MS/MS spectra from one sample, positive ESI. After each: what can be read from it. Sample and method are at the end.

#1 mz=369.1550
113.0598 | 100 C6H9O2+; 141.0851 | 74; 145.1012 | 26 C11H13+; 157.1015 | 28 C12H13+; 173.0966 | 30 C12H13O+
175.1123 | 26 C12H15O+; 177.0911 | 25 C11H13O2+; 185.0963 | 25 C13H13O+; 187.1117 | 27 C13H15O+; 189.0910 | 29 C12H13O2+
203.1071 | 37 C13H15O2+; 213.0920 | 26; 217.0864 | 26 C13H13O3+; 217.1224 | 37 C14H17O2+; 227.1079 | 26 C15H15O2+
231.1015 | 41 C14H15O3+; 245.1180 | 52 C15H17O3+; 259.1334 | 42 C16H19O3+; 263.1274 | 27 C15H19O4+; 273.1124 | 51 C16H17O4+ loss of C2H8O4
287.1280 | 49 C17H19O4+ loss of CH6O4; 291.1229 | 49 C16H19O5+ loss of C2H6O3; 305.1386 | 58 C17H21O5+ loss of CH2O2 + H2O; 319.1180 | 31 C17H19O6+ loss of CH6O2; 323.1495 | 27 C17H23O6+ loss of CH2O2
333.1327 | 49 C18H21O6+ loss of 2 H2O; 351.1445 | 54 C18H23O7+ loss of H2O; 352.1441 | 25
Annotation?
Ion C18H25O8+, likely [M+H]+ of C18H24O8; structure open. Retention time: 330 s.

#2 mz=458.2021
215.1074 | 25 C14H15O2+; 253.1250 | 22; 257.1180 | 33; 285.1123 | 37; 289.1071 | 22
299.1278 | 37 C18H19O4+; 303.1230 | 29; 313.1439 | 24 C19H21O4+; 317.1018 | 25; 317.1391 | 41 C18H21O5+
327.1232 | 32 C19H19O5+; 331.1180 | 33 C18H19O6+; 345.1339 | 54 C19H21O6+; 349.1279 | 25 C18H21O7+; 359.1496 | 42 C20H23O6+ loss of CH9NO4
363.1068 | 30; 363.1447 | 57 C19H23O7+ loss of C2H9NO3; 373.1281 | 32 C20H21O7+ loss of CH11NO3; 377.1601 | 56 C20H25O7+ loss of CH7NO3; 387.1439 | 29 C21H23O7+ loss of H9NO3
391.1396 | 59 C20H23O8+ loss of CH9NO2; 395.1327 | 23; 395.1769 | 31; 405.1539 | 64 C21H25O8+ loss of 2 H2O + NH3; 409.1549 | 34
423.1685 | 100; 441.1807 | 38; 458.2034 | 35 precursor
Which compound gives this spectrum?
Ion C21H32NO10+, likely [M+NH4]+ of C21H28O10; structure open. Retention time: 334 s.

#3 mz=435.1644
109.0651 | 8 C7H9O+; 161.0956 | 8 C11H13O+; 185.0964 | 7 C13H13O+; 211.1121 | 8 C15H15O+; 213.0914 | 7 C14H13O2+
215.1070 | 8 C14H15O2+; 225.1281 | 8 C16H17O+; 227.1074 | 7 C15H15O2+; 239.1087 | 7; 253.1241 | 8
265.1223 | 8 C18H17O2+; 267.1378 | 7 C18H19O2+; 269.1176 | 9 C17H17O3+; 283.1336 | 11 C18H19O3+; 311.1281 | 11 C19H19O4+
325.1436 | 9 C20H21O4+; 329.1396 | 10 C19H21O5+; 339.1240 | 8 C20H19O5+ loss of C2H8O4; 343.1556 | 9 C20H23O5+ loss of C2H4O4; 357.1354 | 12
371.1502 | 13 C21H23O6+ loss of CH2O2 + H2O; 375.1464 | 10; 389.1617 | 9; 399.1390 | 11; 399.1901 | 7
403.1440 | 11; 417.1535 | 23; 435.1660 | 100 precursor
Annotation?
Ion C22H27O9+, likely [M+H]+ of C22H26O9; structure open. Retention time: 314 s.

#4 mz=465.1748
109.0649 | 8 C7H9O+; 123.0807 | 7 C8H11O+; 135.0809 | 7 C9H11O+; 147.0809 | 7 C10H11O+; 159.0808 | 7 C11H11O+
173.0958 | 7 C12H13O+; 189.0911 | 8 C12H13O2+; 223.1125 | 7 C16H15O+; 239.1073 | 7 C16H15O2+; 253.1240 | 8
267.1384 | 10 C18H19O2+; 271.1325 | 8 C17H19O3+; 281.1176 | 8 C18H17O3+; 295.1334 | 12 C19H19O3+; 313.1440 | 7 C19H21O4+
323.1291 | 8 C20H19O4+; 327.1230 | 10 C19H19O5+; 341.1394 | 13 C20H21O5+; 355.1546 | 9 C21H23O5+; 359.1505 | 7 C20H23O6+
369.1318 | 10; 383.1493 | 7 C22H23O6+ loss of CH6O4; 387.1428 | 11; 401.1589 | 8 C22H25O7+ loss of CH2O2 + H2O; 429.1503 | 9
433.1501 | 9 C22H25O9+ loss of CH4O; 447.1634 | 18; 465.1760 | 100 precursor
What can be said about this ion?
Ion C23H29O10+, likely [M+H]+ of C23H28O10; structure open. This scan alone may not settle the call. Retention time: 335 s.

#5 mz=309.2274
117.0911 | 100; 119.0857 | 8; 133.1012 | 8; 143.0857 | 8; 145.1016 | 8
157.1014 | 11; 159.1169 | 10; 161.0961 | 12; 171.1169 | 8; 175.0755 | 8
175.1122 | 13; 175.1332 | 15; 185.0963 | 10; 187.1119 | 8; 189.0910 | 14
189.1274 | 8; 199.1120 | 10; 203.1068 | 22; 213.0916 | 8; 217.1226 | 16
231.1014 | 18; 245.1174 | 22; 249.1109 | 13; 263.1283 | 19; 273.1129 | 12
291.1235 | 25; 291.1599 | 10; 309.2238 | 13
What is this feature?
Ion C15H33O6+, likely [M+H]+ of C15H32O6; structure open. Retention time: 327 s.

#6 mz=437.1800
211.1123 | 41 C15H15O+; 213.0920 | 39 C14H13O2+; 215.1072 | 45 C14H15O2+; 227.1073 | 48 C15H15O2+; 241.1230 | 41 C16H17O2+
253.1240 | 49; 267.1383 | 57 C18H19O2+; 269.1179 | 37 C17H17O3+; 271.1333 | 39 C17H19O3+; 281.1176 | 47
285.1129 | 48 C17H17O4+; 295.1334 | 64 C19H19O3+; 299.1287 | 60 C18H19O4+; 313.1444 | 78 C19H21O4+; 327.1288 | 46
327.1602 | 43 C20H23O4+; 331.1548 | 44 C19H23O5+; 341.1393 | 64 C20H21O5+ loss of C2H8O4; 345.1361 | 37; 355.1546 | 58 C21H23O5+ loss of CH6O4
359.1507 | 54 C20H23O6+ loss of C2H6O3; 373.1677 | 75; 387.1466 | 50; 391.1832 | 41; 401.1588 | 60 C22H25O7+ loss of 2 H2O
405.1104 | 45; 419.1298 | 39; 419.1774 | 100
Best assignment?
Ion C22H29O9+, likely [M+H]+ of C22H28O9; structure open. This scan alone may not settle the call. Retention time: 335 s.

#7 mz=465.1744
109.0649 | 13 C7H9O+; 135.0807 | 12 C9H11O+; 185.0963 | 9 C13H13O+; 197.0966 | 10 C14H13O+; 201.0917 | 10 C13H13O2+
223.1127 | 10 C16H15O+; 225.1278 | 9 C16H17O+; 227.1078 | 11 C15H15O2+; 241.1235 | 12 C16H17O2+; 267.1383 | 11 C18H19O2+
269.1184 | 11 C17H17O3+; 281.1175 | 10 C18H17O3+; 295.1334 | 14 C19H19O3+; 299.1288 | 10 C18H19O4+; 309.1125 | 12
309.1495 | 11 C20H21O3+; 313.1444 | 12 C19H21O4+; 323.1286 | 13 C20H19O4+; 341.1400 | 20 C20H21O5+; 355.1545 | 10 C21H23O5+
369.1349 | 15 C21H21O6+ loss of C2H8O4; 387.1465 | 11; 401.1604 | 17 C22H25O7+ loss of CH2O2 + H2O; 419.1772 | 13; 429.1503 | 14
433.1556 | 15; 447.1696 | 27; 465.1789 | 100 precursor
Identity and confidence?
Ion C23H29O10+, likely [M+H]+ of C23H28O10; structure open. This scan alone may not settle the call. Retention time: 315 s.

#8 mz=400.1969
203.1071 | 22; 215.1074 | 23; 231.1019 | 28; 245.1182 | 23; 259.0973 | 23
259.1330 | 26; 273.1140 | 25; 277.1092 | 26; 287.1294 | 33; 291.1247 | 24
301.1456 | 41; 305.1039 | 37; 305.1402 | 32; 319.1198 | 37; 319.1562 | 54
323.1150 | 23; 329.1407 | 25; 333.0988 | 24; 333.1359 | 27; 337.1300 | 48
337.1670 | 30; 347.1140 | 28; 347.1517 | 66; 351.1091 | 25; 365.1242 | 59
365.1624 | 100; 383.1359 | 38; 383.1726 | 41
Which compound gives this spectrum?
The ion is C19H30NO8+. This scan alone may not settle the call. Retention time: 318 s.

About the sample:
Source given for the study: environmental samples
Acquired on: Q Exactive
Preparation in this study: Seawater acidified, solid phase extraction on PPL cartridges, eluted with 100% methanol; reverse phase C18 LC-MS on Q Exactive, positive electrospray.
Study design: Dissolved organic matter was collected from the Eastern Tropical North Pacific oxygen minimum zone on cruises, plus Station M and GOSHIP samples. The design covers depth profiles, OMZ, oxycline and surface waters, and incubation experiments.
Extract: solid phase extraction (PPL), methanol
Method: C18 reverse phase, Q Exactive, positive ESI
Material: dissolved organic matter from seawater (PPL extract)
Project: Lab ETNP 2017 and 2018
Accession: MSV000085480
